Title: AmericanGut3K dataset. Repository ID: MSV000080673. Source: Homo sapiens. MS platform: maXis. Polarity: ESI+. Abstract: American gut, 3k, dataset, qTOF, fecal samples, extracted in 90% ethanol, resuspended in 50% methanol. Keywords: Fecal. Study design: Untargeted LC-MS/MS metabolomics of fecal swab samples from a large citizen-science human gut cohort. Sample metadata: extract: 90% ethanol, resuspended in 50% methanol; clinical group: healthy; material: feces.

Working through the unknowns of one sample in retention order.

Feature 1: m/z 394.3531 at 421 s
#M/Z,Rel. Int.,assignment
85.1008,9,C6H13+
89.0592,29,
90.0649,3,
91.0738,4,
97.0968,4,
117.0925,3,
133.0859,25,
134.0873,5,
135.1073,3,
152.1097,4,
159.1156,4,C12H15+
163.1411,3,
177.1106,9,
183.2073,7,
195.0736,4,
195.1241,27,
195.7851,5,
196.1297,4,
203.1740,3,
251.2589,3,
271.2204,4,
272.2543,2,
285.1742,3,
289.2735,3,
303.1802,3,
313.0393,3,
315.2890,3,
334.3000,2,
377.3273,100,C21H45O5+ (NH3 lost)
377.9498,2,
378.3288,24,
379.3261,3,
380.9968,2,
ID: C21H48NO5+; most likely C21H44O5 as [M+NH4]+. No structure assigned. Likely class: Organooxygen compounds. This scan alone may not settle the call.
Chance of each structure for C21H44O5 [M+NH4]+: 0.21 2-[2-[2-(2-tridecoxyethoxy)ethoxy]ethoxy]ethanol, CCCCCCCCCCCCCOCCOCCOCCOCCO | 0.09 2-[2-[2-[2-(11-methyldodecoxy)ethoxy]ethoxy]ethoxy]ethanol, CC(C)CCCCCCCCCCOCCOCCOCCOCCO | 0.03 CCCCCCCCCC(C)CCOCCOCCOCCOCCO (in silico) | 0.67 none of these

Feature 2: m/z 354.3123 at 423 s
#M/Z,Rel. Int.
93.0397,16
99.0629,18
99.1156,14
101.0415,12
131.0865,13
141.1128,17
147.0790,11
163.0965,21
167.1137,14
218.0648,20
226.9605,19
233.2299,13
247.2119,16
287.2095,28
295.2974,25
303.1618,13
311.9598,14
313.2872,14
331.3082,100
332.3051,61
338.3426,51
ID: Best ion formula, uncertain: C23H41NNa+. This ion alone may not settle the call. Much of the strong signal is not assigned to this ion.

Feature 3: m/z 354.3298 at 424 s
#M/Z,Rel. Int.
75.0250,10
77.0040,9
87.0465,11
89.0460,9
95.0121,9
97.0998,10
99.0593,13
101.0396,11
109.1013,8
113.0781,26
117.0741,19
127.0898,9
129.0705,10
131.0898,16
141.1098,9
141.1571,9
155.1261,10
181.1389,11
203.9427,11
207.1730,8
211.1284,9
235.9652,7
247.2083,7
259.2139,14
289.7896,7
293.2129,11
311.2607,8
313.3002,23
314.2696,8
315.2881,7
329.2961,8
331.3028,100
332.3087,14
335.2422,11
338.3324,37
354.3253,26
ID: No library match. No confident formula. Low-mass fragments fit 129.0705 C10H9+, 109.1013 C8H13+, 95.0121 C5H3O2+.

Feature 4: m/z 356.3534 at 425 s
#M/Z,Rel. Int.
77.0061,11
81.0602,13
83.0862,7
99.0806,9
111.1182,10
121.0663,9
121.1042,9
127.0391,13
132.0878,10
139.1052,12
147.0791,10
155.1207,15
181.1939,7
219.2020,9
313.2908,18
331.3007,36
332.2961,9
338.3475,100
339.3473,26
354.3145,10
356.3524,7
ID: The ion is C22H46NO2+. This scan alone may not settle the call.

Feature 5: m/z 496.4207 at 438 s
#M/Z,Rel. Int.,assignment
85.1007,4,
89.0595,26,
99.1161,3,
117.0894,2,
133.0847,23,
134.0879,2,
177.1117,20,
195.1213,2,
265.1641,3,
283.1776,19,
285.2779,4,
329.3116,3,
479.3947,100,C26H55O7+ (NH3 lost)
480.3987,25,
481.3962,9,
496.4230,35,C26H58NO7+ (precursor)
ID: Tentatively 3,6,9,12,15,18-Hexaoxadotriacontan-1-ol, CCCCCCCCCCCCCCOCCOCCOCCOCCOCCOCCO or a related isomer (C26H54O7, [M+NH4]+).
Chance of each structure for C26H54O7 [M+NH4]+: 0.67 3,6,9,12,15,18-Hexaoxadotriacontan-1-ol, CCCCCCCCCCCCCCOCCOCCOCCOCCOCCOCCO | 0.33 none of these

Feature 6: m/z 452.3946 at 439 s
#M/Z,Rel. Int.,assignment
85.1018,3,
89.0604,12,
98.9838,8,
99.1181,3,
133.0860,25,
177.1126,5,
197.2310,4,
239.1500,23,
240.1523,3,
241.2511,3,
285.2776,5,
435.3657,100,C24H51O6+ (NH3 lost)
436.3716,24,
437.3735,4,
438.3785,2,
450.2824,3,
452.3995,12,
ID: Tentatively CCCCCCCCCCCCCCOCCOCCOCCOCCOCCO or a related isomer (C24H50O6, [M+NH4]+). Likely class: Organooxygen compounds.
Chance of each structure for C24H50O6 [M+NH4]+: 0.64 CCCCCCCCCCCCCCOCCOCCOCCOCCOCCO | 0.36 none of these

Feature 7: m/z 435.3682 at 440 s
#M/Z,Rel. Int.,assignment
83.0860,5,C6H11+
85.1003,17,C6H13+
89.0600,88,
98.9835,32,
99.9853,6,
107.0741,6,
111.1227,4,
113.1312,6,
116.9973,5,
128.1551,6,
133.0863,88,
137.1291,6,
151.0972,5,
172.9890,12,
173.0120,5,
177.1133,21,
178.1062,10,
196.1236,6,
197.2197,16,
198.2377,5,
221.1411,12,
239.1491,65,C10H23O6+
240.1469,17,
241.2556,6,
242.0342,4,
267.1732,8,
268.2841,7,
285.2218,6,
285.2806,9,
317.1187,5,
347.3097,4,
375.3141,6,
377.2680,20,
379.0427,6,
433.2888,9,
435.3683,100,C24H51O6+ (precursor)
ID: C24H51O6+; most likely C24H50O6 as [M+H]+. No structure assigned. This scan alone may not settle the call.
Chance of each structure for C24H50O6 [M+H]+: 0.31 CCCCCCCCCCCCCCOCCOCCOCCOCCOCCO | 0.13 CCCCCCCOCCOCCOCCOCCOCCOCCCCCCC | 0.04 CCCCCCCCOCCOCCOCCOCCOCCOCCCCCC | 0.04 CCCCCCCCCCOCCOCCOCCOCCOCCOCCCC | 0.48 none of these

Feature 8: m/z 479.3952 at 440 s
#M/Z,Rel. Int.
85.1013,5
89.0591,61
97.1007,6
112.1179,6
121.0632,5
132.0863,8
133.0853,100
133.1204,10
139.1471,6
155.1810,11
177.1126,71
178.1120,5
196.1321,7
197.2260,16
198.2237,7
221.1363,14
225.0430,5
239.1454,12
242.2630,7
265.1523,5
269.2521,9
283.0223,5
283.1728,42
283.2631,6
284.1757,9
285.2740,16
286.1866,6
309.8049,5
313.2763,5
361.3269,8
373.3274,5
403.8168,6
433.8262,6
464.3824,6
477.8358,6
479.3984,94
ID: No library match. Candidate ion formulas, none certain: C26H55O7+ (score 0.35, explains 48%). Low-mass fragments fit 139.1471 C10H19+, 97.1007 C7H13+, 89.0591 C4H9O2+.

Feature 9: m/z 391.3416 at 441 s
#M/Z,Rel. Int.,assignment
83.0878,6,
89.0599,100,
91.0654,6,
102.0631,5,
107.0736,14,
110.0725,6,
113.1311,8,
117.0925,6,
127.1267,4,
127.1500,7,
133.0849,44,
134.0940,5,
151.0984,6,
177.1131,8,
178.1061,7,
182.9677,5,
184.8870,4,
195.0081,8,
195.0789,15,
195.1223,95,C8H19O5+
197.1330,5,
197.1833,4,
205.1339,5,
234.8922,7,
303.1889,7,
347.3240,10,
389.2479,9,
391.3409,84,C22H47O5+ (precursor)
ID: C22H47O5+; most likely C22H46O5 as [M+H]+. No structure assigned. This scan alone may not settle the call.
Chance of each structure for C22H46O5 [M+H]+: 0.33 2-[2-[2-(2-tetradecoxyethoxy)ethoxy]ethoxy]ethanol, CCCCCCCCCCCCCCOCCOCCOCCOCCO | 0.04 2-[2-[2-(2-tetradecan-6-yloxyethoxy)ethoxy]ethoxy]ethanol, CCCCCCCCC(CCCCC)OCCOCCOCCOCCO | 0.63 none of these

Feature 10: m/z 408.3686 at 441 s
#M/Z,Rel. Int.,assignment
87.0409,4,
89.0599,48,
97.0875,4,
111.1136,3,
117.0902,3,
133.0868,17,
134.0901,3,
141.1265,3,
148.0945,4,
168.9908,4,
177.1125,3,
178.1201,3,
195.1207,51,
196.1194,6,
197.2325,3,
199.1777,4,
247.2497,4,
250.8464,3,
272.8055,4,
285.2788,2,
329.2866,3,
347.3174,4,
383.9673,3,
388.3812,2,
391.3389,100,C22H47O5+ (NH3 lost)
392.3440,19,
398.8456,2,
399.3365,4,
408.3626,2,
ID: Best ion formula, uncertain: C22H50NO5+. This scan alone may not settle the call.
Chance of each structure for C22H46O5 [M+NH4]+: 0.24 2-[2-[2-(2-tetradecoxyethoxy)ethoxy]ethoxy]ethanol, CCCCCCCCCCCCCCOCCOCCOCCOCCO | 0.76 none of these

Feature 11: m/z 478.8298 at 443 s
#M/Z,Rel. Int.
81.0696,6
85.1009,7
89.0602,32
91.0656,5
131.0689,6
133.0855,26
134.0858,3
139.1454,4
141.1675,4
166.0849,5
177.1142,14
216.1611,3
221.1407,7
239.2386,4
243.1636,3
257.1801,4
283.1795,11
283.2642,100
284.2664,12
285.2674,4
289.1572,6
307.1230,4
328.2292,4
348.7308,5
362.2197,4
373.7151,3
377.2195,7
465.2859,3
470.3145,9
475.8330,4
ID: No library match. No confident formula. Low-mass fragments fit 89.0602 C4H9O2+, 85.1009 C6H13+, 81.0696 C6H9+.

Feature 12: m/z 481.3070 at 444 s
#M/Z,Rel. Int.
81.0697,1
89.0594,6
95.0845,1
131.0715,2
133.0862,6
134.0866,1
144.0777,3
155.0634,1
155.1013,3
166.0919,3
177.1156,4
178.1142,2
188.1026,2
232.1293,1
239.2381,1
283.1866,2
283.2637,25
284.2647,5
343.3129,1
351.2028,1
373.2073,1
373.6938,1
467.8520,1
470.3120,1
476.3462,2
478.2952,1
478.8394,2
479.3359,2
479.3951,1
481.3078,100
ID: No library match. No confident formula. Low-mass fragments fit 133.0862 C6H13O3+, 89.0594 C4H9O2+.

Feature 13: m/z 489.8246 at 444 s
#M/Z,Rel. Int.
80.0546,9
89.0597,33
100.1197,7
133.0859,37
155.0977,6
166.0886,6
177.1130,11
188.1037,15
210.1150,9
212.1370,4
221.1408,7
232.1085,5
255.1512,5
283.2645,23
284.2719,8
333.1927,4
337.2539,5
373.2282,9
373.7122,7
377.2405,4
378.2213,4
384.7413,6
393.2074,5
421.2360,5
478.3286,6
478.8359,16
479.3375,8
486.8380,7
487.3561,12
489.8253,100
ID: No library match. No confident formula. Low-mass fragments fit 133.0859 C6H13O3+, 89.0597 C4H9O2+.

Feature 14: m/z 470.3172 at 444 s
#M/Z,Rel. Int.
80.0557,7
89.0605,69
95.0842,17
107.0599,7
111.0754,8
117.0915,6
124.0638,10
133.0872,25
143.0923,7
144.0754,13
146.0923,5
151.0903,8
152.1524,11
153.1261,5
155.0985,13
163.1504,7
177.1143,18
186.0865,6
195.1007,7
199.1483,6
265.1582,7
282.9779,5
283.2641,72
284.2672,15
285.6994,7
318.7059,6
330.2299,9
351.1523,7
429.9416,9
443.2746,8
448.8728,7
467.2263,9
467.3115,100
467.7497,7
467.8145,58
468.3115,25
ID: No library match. No confident formula. Low-mass fragments fit 144.0754 C5H10N3O2+, 117.0915 C6H13O2+, 107.0599 C6H7N2+, 89.0605 C4H9O2+.

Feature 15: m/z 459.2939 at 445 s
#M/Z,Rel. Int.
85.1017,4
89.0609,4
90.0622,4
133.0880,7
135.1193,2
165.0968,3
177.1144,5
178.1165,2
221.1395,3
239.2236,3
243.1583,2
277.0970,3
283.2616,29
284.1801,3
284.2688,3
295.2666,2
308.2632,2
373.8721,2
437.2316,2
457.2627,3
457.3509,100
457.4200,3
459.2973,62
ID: Best ion formula, uncertain: C24H43O8+. This scan alone may not settle the call.

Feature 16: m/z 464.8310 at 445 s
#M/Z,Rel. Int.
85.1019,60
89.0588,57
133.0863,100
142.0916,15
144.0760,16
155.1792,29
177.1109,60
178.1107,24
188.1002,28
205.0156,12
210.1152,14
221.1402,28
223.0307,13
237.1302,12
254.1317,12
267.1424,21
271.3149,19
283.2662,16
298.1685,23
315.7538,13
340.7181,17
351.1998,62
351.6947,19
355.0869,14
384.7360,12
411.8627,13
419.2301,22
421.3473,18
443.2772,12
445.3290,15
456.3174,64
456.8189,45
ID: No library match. No confident formula. Low-mass fragments fit 155.1792 C11H23+, 144.0760 C5H10N3O2+, 133.0863 C6H13O3+, 89.0588 C4H9O2+, 85.1019 C6H13+.
